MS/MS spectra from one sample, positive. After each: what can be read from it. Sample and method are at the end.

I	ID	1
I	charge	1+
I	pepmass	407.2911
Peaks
1) 96.0444 | 0.567 C5H6NO+
2) 97.1016 | 0.021
3) 109.1011 | 0.029 C8H13+
4) 133.0861 | 0.020
5) 136.0238 | 0.021
6) 145.0988 | 0.017
7) 165.1279 | 0.033 C11H17O+
8) 170.1177 | 0.028 C9H16NO2+
9) 277.2164 | 0.108 C18H29O2+
10) 295.2267 | 0.075 C18H31O3+
11) 328.6509 | 0.019
12) 407.2912 | 1.000 C23H39N2O4+ (precursor)
//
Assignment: Best ion formula, uncertain: C23H39N2O4+. Estimated probability 0.54. Retention 210 s.
Possible structures for C23H38N2O4 [M+H]+ (probability): CC(C)CC(N)C(O)(CC1C=C(OC2CC3CC(C2C)C3(C)C)C=CN1)C(=O)O (0.20); none of these (0.80)

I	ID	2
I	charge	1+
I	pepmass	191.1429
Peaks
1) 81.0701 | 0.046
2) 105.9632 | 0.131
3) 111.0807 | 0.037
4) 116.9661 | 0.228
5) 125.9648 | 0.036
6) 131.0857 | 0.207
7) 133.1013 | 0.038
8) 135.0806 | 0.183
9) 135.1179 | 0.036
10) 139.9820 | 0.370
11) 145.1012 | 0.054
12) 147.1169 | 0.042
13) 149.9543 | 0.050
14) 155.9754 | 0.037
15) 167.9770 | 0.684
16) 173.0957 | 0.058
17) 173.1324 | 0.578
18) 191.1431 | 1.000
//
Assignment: Best ion formula, uncertain: C13H19O+. Retention 211 s.

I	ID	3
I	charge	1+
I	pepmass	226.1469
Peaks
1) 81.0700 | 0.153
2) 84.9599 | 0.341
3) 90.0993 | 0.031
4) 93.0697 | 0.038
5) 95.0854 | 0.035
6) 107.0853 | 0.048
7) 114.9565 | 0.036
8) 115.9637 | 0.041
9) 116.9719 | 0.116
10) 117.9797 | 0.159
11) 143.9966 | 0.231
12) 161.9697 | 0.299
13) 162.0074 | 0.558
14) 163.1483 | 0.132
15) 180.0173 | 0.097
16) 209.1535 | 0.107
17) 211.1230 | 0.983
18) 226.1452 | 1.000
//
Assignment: By mass alone: 163.1483 C12H19+. No confident formula. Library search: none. Retention 208 s.

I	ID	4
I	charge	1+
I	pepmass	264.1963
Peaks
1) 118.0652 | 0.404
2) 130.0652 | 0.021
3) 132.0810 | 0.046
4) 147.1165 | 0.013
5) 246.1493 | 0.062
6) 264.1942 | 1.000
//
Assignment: Candidate ion formulas, none certain: C16H26NO2+ (score 0.74, explains 61%). Assuming C16H26NO2+: fragments: 132.0810 C9H10N+, 130.0652 C9H8N+, 118.0652 C8H8N+. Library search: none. Retention 230 s.

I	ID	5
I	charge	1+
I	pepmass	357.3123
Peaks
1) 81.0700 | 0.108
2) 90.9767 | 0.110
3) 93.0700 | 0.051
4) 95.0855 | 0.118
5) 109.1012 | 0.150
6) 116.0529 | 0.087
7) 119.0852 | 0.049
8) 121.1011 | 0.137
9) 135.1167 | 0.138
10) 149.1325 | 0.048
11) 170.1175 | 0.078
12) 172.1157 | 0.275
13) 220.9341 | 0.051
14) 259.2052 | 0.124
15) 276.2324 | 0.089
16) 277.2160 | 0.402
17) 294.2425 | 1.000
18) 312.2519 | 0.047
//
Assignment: By mass alone: 170.1175 C9H16NO2+, 135.1167 C10H15+, 121.1011 C9H13+, 109.1012 C8H13+, 95.0855 C7H11+, 93.0700 C7H9+, 81.0700 C6H9+. No confident formula. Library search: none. Retention 232 s.

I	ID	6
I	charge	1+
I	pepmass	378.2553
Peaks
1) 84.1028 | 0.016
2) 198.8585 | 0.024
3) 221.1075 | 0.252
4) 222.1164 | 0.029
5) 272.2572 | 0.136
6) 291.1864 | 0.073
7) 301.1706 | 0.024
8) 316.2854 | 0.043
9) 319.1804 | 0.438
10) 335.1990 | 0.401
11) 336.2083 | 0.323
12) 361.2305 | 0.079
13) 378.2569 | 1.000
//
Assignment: Precursor loses C3H6 to 336.2083. Candidate ion formulas, none certain: C24H32N3O+ (score 0.74, explains 68%). The first would be C24H31N3O as [M+H]+. Assuming C24H32N3O+: main product ions: 336.2083 C21H26N3O+, 319.1804 C21H23N2O+, 301.1706 C21H21N2+, 291.1864 C20H23N2+, 221.1075 C15H13N2+. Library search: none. Retention 230 s.

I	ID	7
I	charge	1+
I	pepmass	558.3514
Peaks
1) 87.0442 | 0.075 C4H7O2+
2) 89.0598 | 0.379 C4H9O2+
3) 133.0858 | 0.240 C6H13O3+
4) 215.1283 | 1.000 C11H19O4+
5) 303.1797 | 0.059 C15H27O6+
6) 334.8983 | 0.075
7) 513.7978 | 0.072
//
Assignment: Likely formula C25H48O12 ([M+NH4]+, ion C25H52NO12+). Estimated probability 0.83. Retention 206 s.

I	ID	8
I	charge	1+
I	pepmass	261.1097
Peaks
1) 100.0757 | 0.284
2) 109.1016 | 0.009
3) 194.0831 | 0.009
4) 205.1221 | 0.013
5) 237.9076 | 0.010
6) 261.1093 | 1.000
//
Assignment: Best ion formula, uncertain: C13H18NaO4+. Another ion of the same compound would help confirm this. Retention 221 s.

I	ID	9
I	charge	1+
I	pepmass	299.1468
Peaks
1) 116.0698 | 0.010
2) 151.0737 | 0.019 C7H12NaO2+
3) 185.1151 | 0.116 C8H18NaO3+
4) 239.1260 | 0.013 C11H20NaO4+ (C2H4O2 lost)
5) 255.1568 | 0.309 C12H24NaO4+ (CO2 lost)
6) 299.1464 | 1.000 C13H24NaO6+ (precursor)
//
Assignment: Best ion formula, uncertain: C13H24NaO6+. Estimated probability 0.52. Retention 201 s.

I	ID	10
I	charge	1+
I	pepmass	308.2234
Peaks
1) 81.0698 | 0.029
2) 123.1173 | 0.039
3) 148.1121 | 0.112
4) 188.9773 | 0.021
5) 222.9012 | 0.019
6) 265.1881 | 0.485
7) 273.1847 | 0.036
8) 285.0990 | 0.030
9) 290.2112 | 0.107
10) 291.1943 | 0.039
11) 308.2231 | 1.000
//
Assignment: Best ion formula, uncertain: C18H30NO3+. This scan alone may not settle the call. Retention 211 s.

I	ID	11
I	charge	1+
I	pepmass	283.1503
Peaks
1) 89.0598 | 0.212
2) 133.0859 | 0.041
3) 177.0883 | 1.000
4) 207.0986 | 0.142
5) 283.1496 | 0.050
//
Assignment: By mass alone: 89.0598 C4H9O2+. Commonly read as 89.0598 (polyethylene glycol unit), though other structures fit. No confident formula. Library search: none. Retention 212 s.

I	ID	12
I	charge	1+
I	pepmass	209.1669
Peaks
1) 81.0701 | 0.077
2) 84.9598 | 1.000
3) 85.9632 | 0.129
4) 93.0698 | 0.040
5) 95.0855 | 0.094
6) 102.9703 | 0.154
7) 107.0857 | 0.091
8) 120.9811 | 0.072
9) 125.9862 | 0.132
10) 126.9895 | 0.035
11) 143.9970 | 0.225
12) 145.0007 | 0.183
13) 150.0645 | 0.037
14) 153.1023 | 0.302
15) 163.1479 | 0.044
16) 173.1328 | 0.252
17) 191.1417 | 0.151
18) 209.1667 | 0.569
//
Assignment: By mass alone: 153.1023 C8H13N2O+, 107.0857 C8H11+, 81.0701 C6H9+. No confident formula. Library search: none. Retention 209 s.

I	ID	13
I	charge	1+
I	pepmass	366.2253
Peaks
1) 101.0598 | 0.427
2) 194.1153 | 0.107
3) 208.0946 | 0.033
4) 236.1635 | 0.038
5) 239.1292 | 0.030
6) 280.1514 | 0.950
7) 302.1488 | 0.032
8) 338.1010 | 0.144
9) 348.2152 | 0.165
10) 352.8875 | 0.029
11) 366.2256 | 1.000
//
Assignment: Precursor loses H2O to 348.2152. By mass alone: 101.0598 C5H9O2+. Candidate ion formulas, none certain: C18H33NNaO5+ (score 0.20, explains 70%). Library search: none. Retention 224 s.

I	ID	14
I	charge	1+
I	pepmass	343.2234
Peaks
1) 102.0551 | 0.056 C4H8NO2+
2) 104.8773 | 0.037
3) 105.0335 | 0.222 C7H5O+
4) 116.0707 | 0.217 C5H10NO2+
5) 143.0814 | 0.231 C6H11N2O2+
6) 159.1126 | 0.077 C7H15N2O2+
7) 163.0756 | 0.317 C10H11O2+
8) 165.1248 | 0.035
9) 171.0765 | 1.000 C7H11N2O3+
10) 203.1028 | 0.366 C8H15N2O4+
11) 213.0171 | 0.045
12) 231.0979 | 0.827 C9H15N2O5+
13) 343.2218 | 0.503 C17H31N2O5+ (precursor)
//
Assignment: Best ion formula, uncertain: C17H31N2O5+. Estimated probability 0.64. Retention 223 s.

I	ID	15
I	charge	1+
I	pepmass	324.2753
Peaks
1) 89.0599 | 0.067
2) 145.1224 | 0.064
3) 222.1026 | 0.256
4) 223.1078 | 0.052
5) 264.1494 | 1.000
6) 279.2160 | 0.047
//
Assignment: By mass alone: 89.0599 C4H9O2+. No confident formula. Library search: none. Retention 214 s.

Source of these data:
Sample origin: Amycolatopsis
Mass spectrometer: Q-Exactive
Preparation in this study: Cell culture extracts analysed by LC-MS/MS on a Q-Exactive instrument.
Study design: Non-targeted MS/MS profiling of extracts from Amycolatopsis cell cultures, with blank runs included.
This injection: material: cell culture extract; method: Q-Exactive LC-MS/MS
Title: Amycolatopsis Extracts
Keywords: Amycolatopsis, LC-MS/MS, extracts
